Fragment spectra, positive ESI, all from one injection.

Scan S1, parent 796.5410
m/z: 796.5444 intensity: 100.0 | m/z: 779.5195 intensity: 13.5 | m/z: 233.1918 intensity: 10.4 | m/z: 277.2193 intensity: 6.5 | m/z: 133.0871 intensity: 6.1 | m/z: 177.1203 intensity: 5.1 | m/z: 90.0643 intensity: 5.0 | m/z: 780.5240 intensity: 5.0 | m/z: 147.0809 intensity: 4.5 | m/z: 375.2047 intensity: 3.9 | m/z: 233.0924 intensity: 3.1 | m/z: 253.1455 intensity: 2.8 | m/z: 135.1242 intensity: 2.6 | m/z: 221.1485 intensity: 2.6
Tentative composition C40H78NO14+. This scan alone may not settle the call. RT = 8.7 min

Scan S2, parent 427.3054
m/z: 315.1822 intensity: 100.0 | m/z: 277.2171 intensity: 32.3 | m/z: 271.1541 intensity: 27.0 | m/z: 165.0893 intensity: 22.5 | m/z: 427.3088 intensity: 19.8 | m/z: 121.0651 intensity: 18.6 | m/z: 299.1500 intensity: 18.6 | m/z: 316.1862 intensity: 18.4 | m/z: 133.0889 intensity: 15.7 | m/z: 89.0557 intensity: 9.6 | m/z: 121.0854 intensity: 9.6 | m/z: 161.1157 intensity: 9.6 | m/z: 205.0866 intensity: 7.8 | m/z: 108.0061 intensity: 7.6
Tentative composition C24H43O6+. This ion alone may not settle the call. RT = 8.5 min

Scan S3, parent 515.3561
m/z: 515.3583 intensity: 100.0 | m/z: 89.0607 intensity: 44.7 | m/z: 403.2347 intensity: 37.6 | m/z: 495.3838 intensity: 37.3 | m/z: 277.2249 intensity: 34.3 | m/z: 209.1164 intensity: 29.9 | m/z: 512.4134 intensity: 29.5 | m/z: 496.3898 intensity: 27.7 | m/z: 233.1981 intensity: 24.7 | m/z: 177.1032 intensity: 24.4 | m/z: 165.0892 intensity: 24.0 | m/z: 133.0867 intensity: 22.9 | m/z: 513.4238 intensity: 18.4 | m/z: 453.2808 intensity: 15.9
Tentative composition C28H51O8+. This scan alone may not settle the call. RT = 8.4 min

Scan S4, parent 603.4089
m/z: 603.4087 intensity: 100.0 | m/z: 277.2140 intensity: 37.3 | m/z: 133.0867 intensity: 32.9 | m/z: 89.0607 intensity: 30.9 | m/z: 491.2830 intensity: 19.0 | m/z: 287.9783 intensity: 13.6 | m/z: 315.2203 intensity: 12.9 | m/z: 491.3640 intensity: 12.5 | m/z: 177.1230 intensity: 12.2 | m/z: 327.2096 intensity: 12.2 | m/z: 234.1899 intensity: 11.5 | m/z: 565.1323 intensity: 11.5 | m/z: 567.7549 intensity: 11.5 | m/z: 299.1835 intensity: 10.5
Tentative composition C32H59O10+. This scan alone may not settle the call. RT = 8.8 min

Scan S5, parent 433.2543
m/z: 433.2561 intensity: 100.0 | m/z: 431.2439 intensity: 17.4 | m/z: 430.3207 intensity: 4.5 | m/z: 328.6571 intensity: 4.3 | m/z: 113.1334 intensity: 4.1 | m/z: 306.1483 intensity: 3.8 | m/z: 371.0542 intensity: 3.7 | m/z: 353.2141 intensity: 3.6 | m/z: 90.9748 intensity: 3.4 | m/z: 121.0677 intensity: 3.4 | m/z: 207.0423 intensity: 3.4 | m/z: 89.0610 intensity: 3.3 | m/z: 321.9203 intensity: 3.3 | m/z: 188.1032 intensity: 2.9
Ion formula C23H38NaO6+; adduct and structure open. This ion alone may not settle the call. RT = 8.5 min

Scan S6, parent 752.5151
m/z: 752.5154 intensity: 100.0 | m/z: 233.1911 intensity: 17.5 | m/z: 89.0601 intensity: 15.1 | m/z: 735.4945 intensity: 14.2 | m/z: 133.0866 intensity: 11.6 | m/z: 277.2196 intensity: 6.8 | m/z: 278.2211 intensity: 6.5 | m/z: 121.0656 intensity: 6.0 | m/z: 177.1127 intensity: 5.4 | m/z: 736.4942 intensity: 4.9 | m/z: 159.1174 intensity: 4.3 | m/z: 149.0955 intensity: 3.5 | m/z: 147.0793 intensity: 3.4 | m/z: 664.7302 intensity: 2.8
Tentative composition C38H74NO13+. RT = 8.7 min.
Assigned peaks: 89.0601: C4H9O2+ | 121.0656: C8H9O+ | 147.0793: C10H11O+ | 149.0955: C10H13O+ | 159.1174: C12H15+ | 177.1127: C8H17O4+ | 752.5154: C38H74NO13+ precursor

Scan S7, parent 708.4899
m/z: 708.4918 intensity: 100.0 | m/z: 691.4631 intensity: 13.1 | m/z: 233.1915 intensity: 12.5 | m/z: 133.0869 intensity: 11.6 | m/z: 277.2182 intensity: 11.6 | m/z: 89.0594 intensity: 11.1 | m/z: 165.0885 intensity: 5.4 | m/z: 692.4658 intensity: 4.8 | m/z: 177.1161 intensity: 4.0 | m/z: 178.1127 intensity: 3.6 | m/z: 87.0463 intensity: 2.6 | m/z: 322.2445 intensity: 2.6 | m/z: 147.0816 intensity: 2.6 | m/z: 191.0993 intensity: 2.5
Ion formula C36H70NO12+; adduct and structure open. This scan alone may not settle the call. RT = 8.7 min

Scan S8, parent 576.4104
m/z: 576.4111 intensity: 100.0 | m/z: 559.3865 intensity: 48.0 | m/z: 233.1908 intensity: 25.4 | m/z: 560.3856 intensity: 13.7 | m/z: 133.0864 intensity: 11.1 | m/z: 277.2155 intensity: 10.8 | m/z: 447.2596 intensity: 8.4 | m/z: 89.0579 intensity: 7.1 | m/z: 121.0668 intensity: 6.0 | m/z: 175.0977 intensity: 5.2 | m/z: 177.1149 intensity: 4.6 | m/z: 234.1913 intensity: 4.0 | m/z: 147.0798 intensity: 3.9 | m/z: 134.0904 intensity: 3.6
[M+NH4]+ of C30H54O9, probably Anapoe-X-114, CC(C)(C)CC(C)(C)c1ccc(OCCOCCOCCOCCOCCOCCOCCOCCO)cc1. RT = 8.7 min.
Possible structures for C30H54O9 [M+NH4]+ (probability): Anapoe-X-114, CC(C)(C)CC(C)(C)c1ccc(OCCOCCOCCOCCOCCOCCOCCOCCO)cc1: 0.72 | CCCCCCCCc1ccc(OCCOCCOCCOCCOCCOCCOCCOCCO)cc1: 0.04 | none of these: 0.24
Assigned peaks: 89.0579: C4H9O2+ | 147.0798: C10H11O+ | 277.2155: C18H29O2+ | 447.2596: C22H39O9+ | 559.3865: C30H55O9+ (NH3 lost) | 576.4111: C30H58NO9+ precursor

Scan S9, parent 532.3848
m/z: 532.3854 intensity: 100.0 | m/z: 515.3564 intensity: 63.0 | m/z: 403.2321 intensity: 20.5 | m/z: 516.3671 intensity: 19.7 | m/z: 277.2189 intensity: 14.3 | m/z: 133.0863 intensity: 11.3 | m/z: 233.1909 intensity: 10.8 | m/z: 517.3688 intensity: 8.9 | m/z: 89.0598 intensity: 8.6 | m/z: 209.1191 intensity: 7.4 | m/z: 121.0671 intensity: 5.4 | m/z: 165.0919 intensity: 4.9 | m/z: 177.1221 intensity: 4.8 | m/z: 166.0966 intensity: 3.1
[M+NH4]+ of C28H50O8, probably CC(C)(C)CC(C)(C)c1ccc(OCCOCCOCCOCCOCCOCCOCCO)cc1. RT = 8.7 min.
Possible structures for C28H50O8 [M+NH4]+ (probability): CC(C)(C)CC(C)(C)c1ccc(OCCOCCOCCOCCOCCOCCOCCO)cc1: 0.74 | CCCCCC(C)(C)c1ccc(OCCOCCOCCOCCOCCOCCOCCO)cc1: 0.04 | none of these: 0.22
Assigned peaks: 165.0919: C10H13O2+ | 403.2321: C20H35O8+ | 515.3564: C28H51O8+ (NH3 lost) | 532.3854: C28H54NO8+ precursor

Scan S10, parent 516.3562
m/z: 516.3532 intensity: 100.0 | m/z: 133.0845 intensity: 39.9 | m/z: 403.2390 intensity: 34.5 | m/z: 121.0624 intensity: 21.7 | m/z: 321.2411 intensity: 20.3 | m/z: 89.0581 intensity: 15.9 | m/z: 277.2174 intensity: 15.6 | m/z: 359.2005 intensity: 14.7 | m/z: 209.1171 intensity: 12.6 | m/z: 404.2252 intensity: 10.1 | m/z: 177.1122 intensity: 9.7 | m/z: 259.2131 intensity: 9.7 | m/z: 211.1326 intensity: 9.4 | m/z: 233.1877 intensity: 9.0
Tentative composition C28H51O8+. The selected precursor is its M+1 isotope peak. RT = 8.4 min

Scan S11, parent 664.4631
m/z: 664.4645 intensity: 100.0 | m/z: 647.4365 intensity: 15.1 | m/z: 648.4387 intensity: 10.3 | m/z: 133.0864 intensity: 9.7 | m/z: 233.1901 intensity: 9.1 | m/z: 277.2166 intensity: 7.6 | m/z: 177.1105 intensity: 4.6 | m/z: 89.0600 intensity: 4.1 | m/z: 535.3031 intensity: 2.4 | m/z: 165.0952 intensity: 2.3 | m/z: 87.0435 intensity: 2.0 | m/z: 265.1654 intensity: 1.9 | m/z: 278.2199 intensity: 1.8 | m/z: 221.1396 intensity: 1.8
[M+NH4]+ of C34H62O11; best candidate, uncertain: Oxtoxynol-10, CC(C)(C)CC(C)(C)c1ccc(OCCOCCOCCOCCOCCOCCOCCOCCOCCOCCO)cc1. Class: Benzene and substituted derivatives. RT = 8.6 min.
Possible structures for C34H62O11 [M+NH4]+ (probability): Oxtoxynol-10, CC(C)(C)CC(C)(C)c1ccc(OCCOCCOCCOCCOCCOCCOCCOCCOCCOCCO)cc1: 0.57 | CCCCCCCCc1ccc(OCCOCCOCCOCCOCCOCCOCCOCCOCCOCCO)cc1: 0.10 | CCCCCC(C)(C)c1ccc(OCCOCCOCCOCCOCCOCCOCCOCCOCCOCCO)cc1: 0.04 | none of these: 0.29
Assigned peaks: 87.0435: C4H7O2+ | 89.0600: C4H9O2+ | 177.1105: C8H17O4+ | 265.1654: C12H25O6+ | 277.2166: C18H29O2+ | 647.4365: C34H63O11+ (NH3 lost) | 664.4645: C34H66NO11+ precursor

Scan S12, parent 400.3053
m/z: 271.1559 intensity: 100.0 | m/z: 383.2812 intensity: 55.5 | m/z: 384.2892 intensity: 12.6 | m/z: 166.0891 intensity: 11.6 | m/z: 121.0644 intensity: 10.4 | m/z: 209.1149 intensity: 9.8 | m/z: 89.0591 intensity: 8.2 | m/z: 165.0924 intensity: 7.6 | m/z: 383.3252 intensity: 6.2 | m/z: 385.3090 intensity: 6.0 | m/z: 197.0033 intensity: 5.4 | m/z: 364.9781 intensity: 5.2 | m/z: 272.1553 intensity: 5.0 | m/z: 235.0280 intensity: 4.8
Tentative composition C22H42NO5+. RT = 8.5 min

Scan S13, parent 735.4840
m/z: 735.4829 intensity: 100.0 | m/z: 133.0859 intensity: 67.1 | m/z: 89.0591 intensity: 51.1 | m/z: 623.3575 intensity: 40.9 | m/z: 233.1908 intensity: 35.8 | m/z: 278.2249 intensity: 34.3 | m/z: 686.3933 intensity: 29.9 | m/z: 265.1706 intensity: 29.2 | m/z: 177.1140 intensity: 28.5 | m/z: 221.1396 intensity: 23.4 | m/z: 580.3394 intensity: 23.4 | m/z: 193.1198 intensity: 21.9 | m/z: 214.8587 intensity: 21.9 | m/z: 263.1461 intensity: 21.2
Tentative composition C38H71O13+. This scan alone may not settle the call. RT = 8.5 min.
Possible structures for C38H70O13 [M+H]+ (probability): CCCCCCCCc1ccc(OCCOCCOCCOCCOCCOCCOCCOCCOCCOCCOCCOCCO)cc1: 0.14 | CC(C)(C)CC(C)(C)c1ccc(OCCOCCOCCOCCOCCOCCOCCOCCOCCOCCOCCOCCO)cc1: 0.12 | CC(C)(C)c1ccc(OCCOCCOCCOCCOCCOCCOCCOCCOCCOCCOCCOCCO)c(C(C)(C)C)c1: 0.03 | none of these: 0.71
Assigned peaks: 89.0591: C4H9O2+ | 193.1198: C12H17O2+ | 221.1396: C10H21O5+ | 263.1461: C12H23O6+ | 623.3575: C30H55O13+ | 735.4829: C38H71O13+ precursor

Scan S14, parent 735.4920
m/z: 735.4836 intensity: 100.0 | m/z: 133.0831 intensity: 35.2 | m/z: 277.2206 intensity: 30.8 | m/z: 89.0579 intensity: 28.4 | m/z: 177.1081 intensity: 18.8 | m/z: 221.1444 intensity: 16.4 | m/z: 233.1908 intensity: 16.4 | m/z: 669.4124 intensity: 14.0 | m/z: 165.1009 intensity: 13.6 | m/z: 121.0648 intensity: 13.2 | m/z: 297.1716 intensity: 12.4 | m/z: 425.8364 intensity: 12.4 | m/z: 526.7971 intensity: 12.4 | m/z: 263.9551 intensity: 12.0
Tentative composition C38H71O13+. This scan alone may not settle the call. RT = 8.6 min

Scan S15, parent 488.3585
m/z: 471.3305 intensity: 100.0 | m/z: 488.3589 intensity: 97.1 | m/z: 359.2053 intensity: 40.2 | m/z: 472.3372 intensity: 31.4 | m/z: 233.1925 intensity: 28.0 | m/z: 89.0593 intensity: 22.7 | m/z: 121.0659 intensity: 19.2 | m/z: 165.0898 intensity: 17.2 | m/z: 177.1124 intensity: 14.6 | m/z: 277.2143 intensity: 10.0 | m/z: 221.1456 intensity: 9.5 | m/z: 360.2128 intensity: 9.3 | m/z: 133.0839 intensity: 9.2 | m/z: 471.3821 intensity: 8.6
[M+NH4]+ of C26H46O7, probably CC(C)(C)CC(C)(C)c1ccc(OCCOCCOCCOCCOCCOCCO)cc1. This scan alone may not settle the call. RT = 8.7 min.
Possible structures for C26H46O7 [M+NH4]+ (probability): CC(C)(C)CC(C)(C)c1ccc(OCCOCCOCCOCCOCCOCCO)cc1: 0.73 | none of these: 0.27
Assigned peaks: 121.0659: C8H9O+ | 165.0898: C10H13O2+ | 359.2053: C18H31O7+ | 471.3305: C26H47O7+ (NH3 lost) | 488.3589: C26H50NO7+ precursor

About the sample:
Organism: Citrus sinensis
Acquired on: maXis 4G
This injection: extract: ethanol (100%); material: leaf
Project: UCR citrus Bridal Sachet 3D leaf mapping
Keywords: citrus, orange, HLB, greening, leaf
Accession: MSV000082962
